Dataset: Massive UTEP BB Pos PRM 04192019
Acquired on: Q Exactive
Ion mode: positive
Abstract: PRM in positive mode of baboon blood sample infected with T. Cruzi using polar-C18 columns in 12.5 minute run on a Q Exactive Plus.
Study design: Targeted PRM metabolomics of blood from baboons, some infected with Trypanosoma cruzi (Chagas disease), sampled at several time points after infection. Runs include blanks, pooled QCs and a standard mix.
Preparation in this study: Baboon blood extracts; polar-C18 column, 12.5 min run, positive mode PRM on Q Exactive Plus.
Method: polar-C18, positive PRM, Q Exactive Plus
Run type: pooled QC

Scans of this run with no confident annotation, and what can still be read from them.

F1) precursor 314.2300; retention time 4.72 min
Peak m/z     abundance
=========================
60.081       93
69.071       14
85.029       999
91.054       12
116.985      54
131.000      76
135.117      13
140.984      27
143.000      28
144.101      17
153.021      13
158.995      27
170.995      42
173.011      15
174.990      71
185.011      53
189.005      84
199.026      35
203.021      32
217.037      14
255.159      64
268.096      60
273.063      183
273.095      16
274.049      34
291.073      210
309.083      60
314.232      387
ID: Ion formula probably C17H32NO4+.
Peak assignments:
60.081 C3H10N+
85.029 C4H5O2+
255.159 C14H23O4+ (loss of C3H9N)
314.232 C17H32NO4+ precursor

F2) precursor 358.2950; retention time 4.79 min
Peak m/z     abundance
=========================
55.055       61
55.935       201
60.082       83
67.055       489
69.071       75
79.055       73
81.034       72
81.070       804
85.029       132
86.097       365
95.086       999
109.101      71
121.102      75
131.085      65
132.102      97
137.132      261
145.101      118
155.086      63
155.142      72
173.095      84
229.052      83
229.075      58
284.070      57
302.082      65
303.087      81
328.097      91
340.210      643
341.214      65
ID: Ion formula probably C20H40NO4+.
Peak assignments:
55.055 C4H7+
60.082 C3H10N+
67.055 C5H7+
69.071 C5H9+
79.055 C6H7+
81.034 C5H5O+
81.070 C6H9+
85.029 C4H5O2+
86.097 C5H12N+
95.086 C7H11+
109.101 C8H13+
121.102 C9H13+
131.085 C10H11+
132.102 C6H14NO2+
137.132 C10H17+
145.101 C11H13+
155.086 C12H11+
155.142 C10H19O+
173.095 C12H13O+

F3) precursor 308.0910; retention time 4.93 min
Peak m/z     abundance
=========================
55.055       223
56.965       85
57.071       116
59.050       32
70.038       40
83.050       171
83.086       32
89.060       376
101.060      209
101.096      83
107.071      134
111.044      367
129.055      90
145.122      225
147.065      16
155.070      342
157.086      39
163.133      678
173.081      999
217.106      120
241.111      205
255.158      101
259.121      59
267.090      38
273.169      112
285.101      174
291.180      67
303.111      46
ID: Low-mass fragments fit 107.071 C4H11O3+, 89.060 C4H9O2+, 57.071 C4H9+, 55.055 C4H7+. Often a marker: 89.060 (polyethylene glycol unit); isomers are possible. Ranked ion formulas (unconfirmed): C10H18N3O6S+ (77% of fragment height).

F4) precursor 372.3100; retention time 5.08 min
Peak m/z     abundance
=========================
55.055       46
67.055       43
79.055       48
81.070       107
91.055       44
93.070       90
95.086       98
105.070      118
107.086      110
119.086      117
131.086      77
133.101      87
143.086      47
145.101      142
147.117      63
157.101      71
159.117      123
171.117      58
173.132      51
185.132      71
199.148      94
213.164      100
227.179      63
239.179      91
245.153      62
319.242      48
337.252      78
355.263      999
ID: Ion formula C21H42NO4+; adduct and structure open. A better scan would help confirm this. Much of the strong signal is not assigned to this ion.

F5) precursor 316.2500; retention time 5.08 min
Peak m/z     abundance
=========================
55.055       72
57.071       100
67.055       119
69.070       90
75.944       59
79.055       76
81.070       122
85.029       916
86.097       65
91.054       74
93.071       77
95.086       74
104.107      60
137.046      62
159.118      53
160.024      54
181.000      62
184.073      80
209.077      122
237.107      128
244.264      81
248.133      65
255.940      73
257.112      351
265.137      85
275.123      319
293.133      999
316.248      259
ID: Ion formula C17H34NO4+; adduct and structure open. A better scan would help confirm this. Much of the strong signal is not assigned to this ion.

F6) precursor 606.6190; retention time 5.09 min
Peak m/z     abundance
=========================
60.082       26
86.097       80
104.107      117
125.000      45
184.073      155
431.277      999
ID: Low-mass fragments fit 104.107 C5H14NO+, 86.097 C5H12N+.

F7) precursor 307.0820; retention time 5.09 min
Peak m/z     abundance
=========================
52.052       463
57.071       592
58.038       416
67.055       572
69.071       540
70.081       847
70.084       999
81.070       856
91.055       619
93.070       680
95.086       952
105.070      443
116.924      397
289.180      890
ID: Ion formula probably C16H11N4O3+. The call may need more than this one scan.

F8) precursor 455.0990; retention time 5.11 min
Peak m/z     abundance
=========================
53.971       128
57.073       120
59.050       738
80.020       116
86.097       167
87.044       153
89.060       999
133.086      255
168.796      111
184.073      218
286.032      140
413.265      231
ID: Low-mass fragments fit 89.060 C4H9O2+, 87.044 C4H7O2+, 86.097 C5H12N+, 59.050 C3H7O+. Often a marker: 89.060 (polyethylene glycol unit); isomers are possible.

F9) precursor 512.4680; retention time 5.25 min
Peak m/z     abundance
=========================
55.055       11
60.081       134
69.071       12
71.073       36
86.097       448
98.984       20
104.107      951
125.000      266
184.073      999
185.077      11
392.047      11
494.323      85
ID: Low-mass fragments fit 104.107 C5H14NO+, 86.097 C5H12N+, 60.081 C3H10N+. Often a marker: 104.107 (choline); isomers are possible.

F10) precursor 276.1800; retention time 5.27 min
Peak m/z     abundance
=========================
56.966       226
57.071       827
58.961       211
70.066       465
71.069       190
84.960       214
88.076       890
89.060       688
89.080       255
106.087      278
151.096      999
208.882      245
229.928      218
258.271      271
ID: Ion formula probably C13H26NO5+. A better scan would help confirm this.
Peak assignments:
57.071 C4H9+
89.060 C4H9O2+
151.096 C6H15O4+

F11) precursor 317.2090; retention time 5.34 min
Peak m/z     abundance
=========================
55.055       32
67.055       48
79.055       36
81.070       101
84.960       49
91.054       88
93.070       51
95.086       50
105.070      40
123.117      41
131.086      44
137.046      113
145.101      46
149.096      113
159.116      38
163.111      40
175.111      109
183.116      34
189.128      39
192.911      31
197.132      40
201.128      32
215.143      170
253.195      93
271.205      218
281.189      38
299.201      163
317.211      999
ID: Ion formula probably C20H29O3+.
Structure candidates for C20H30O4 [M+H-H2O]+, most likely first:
CC(C)C1(O)C=C2C(=O)CC3C(C)(C(=O)O)CCCC3(C)C2CC1, p=0.14
something else, p=0.86
Peak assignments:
55.055 C4H7+
67.055 C5H7+
79.055 C6H7+
81.070 C6H9+
91.054 C7H7+
93.070 C7H9+
95.086 C7H11+
105.070 C8H9+
123.117 C9H15+
131.086 C10H11+
145.101 C11H13+
149.096 C10H13O+
159.116 C12H15+
163.111 C11H15O+
175.111 C12H15O+
183.116 C14H15+
189.128 C13H17O+
197.132 C15H17+
201.128 C14H17O+
215.143 C15H19O+
253.195 C19H25+ (loss of CH2O2 + H2O)
271.205 C19H27O+ (loss of CH2O2)
281.189 C20H25O+ (loss of 2 H2O)
299.201 C20H27O2+ (loss of H2O)
317.211 C20H29O3+ precursor

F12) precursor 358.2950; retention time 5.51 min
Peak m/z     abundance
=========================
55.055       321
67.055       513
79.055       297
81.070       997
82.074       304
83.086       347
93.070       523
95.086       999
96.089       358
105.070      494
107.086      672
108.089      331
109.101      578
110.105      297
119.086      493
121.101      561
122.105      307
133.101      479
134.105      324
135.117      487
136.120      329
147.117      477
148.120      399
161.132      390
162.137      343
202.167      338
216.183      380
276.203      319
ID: Ion formula probably C20H40NO4+. A better scan would help confirm this.
Peak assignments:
55.055 C4H7+
67.055 C5H7+
79.055 C6H7+
81.070 C6H9+
83.086 C6H11+
93.070 C7H9+
95.086 C7H11+
105.070 C8H9+
107.086 C8H11+
109.101 C8H13+
119.086 C9H11+
121.101 C9H13+
133.101 C10H13+
135.117 C10H15+
147.117 C11H15+
161.132 C12H17+

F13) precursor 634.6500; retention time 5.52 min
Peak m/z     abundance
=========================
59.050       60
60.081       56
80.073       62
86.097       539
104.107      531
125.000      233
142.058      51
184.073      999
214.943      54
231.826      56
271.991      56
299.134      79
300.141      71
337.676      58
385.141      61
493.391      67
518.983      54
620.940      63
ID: Low-mass fragments fit 104.107 C5H14NO+, 86.097 C5H12N+, 60.081 C3H10N+, 59.050 C3H7O+. Often a marker: 104.107 (choline); isomers are possible.

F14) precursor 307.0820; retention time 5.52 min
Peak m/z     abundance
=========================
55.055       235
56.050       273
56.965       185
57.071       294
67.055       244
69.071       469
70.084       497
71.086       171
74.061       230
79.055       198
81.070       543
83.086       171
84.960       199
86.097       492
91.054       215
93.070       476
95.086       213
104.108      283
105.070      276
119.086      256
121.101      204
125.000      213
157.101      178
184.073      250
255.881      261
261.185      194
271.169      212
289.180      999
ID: Ion formula probably C16H11N4O3+. The call may need more than this one scan.

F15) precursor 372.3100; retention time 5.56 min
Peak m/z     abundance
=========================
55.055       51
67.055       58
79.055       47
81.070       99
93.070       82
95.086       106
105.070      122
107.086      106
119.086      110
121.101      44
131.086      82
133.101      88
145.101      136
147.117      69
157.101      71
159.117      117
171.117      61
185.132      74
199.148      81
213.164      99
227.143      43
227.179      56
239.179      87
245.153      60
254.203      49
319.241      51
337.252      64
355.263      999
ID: Ion formula probably C21H42NO4+. A better scan would help confirm this. Much of the strong signal is not assigned to this ion.

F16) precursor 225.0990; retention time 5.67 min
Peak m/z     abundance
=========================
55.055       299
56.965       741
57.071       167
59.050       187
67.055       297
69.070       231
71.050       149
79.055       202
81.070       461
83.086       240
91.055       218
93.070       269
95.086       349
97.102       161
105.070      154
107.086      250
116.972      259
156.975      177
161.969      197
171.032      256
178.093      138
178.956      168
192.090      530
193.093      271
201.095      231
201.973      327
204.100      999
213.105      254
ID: Low-mass fragments fit 107.086 C8H11+, 105.070 C8H9+, 95.086 C7H11+, 93.070 C7H9+, 91.055 C7H7+, 83.086 C6H11+, 81.070 C6H9+, 79.055 C6H7+, 69.070 C5H9+, 67.055 C5H7+, 59.050 C3H7O+, 57.071 C4H9+, 55.055 C4H7+. Often a marker: 91.055 (benzyl or tropylium); isomers are possible.

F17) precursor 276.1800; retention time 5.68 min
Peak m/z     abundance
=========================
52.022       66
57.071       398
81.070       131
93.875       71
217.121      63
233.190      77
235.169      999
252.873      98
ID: Ion formula probably C13H26NO5+. A better scan would help confirm this. Much of the strong signal is not assigned to this ion.

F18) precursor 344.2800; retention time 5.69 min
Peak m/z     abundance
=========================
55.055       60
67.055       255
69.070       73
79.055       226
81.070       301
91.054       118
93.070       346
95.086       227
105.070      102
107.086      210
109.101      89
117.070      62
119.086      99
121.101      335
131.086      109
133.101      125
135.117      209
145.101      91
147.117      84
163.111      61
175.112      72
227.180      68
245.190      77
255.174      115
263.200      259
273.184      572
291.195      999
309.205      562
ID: Ion formula C19H38NO4+; adduct and structure open. A better scan would help confirm this.
Peak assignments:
55.055 C4H7+
67.055 C5H7+
69.070 C5H9+
79.055 C6H7+
81.070 C6H9+
91.054 C7H7+
93.070 C7H9+
95.086 C7H11+
105.070 C8H9+
107.086 C8H11+
109.101 C8H13+
117.070 C9H9+
119.086 C9H11+
121.101 C9H13+
131.086 C10H11+
133.101 C10H13+
135.117 C10H15+
145.101 C11H13+
147.117 C11H15+
163.111 C11H15O+
175.112 C12H15O+
227.180 C17H23+
245.190 C17H25O+ (loss of C2H13NO3)
263.200 C17H27O2+ (loss of C2H11NO2)

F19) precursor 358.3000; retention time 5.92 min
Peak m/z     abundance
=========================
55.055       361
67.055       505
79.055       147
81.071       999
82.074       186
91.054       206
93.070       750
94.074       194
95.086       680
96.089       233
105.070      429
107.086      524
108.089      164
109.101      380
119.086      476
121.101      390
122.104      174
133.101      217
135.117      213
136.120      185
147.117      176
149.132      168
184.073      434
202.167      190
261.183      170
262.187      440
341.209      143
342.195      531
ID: Low-mass fragments fit 119.086 C9H11+, 109.101 C8H13+, 107.086 C8H11+, 105.070 C8H9+, 95.086 C7H11+, 93.070 C7H9+, 91.054 C7H7+, 81.071 C6H9+, 79.055 C6H7+, 67.055 C5H7+, 55.055 C4H7+. Often a marker: 91.054 (benzyl or tropylium); isomers are possible.
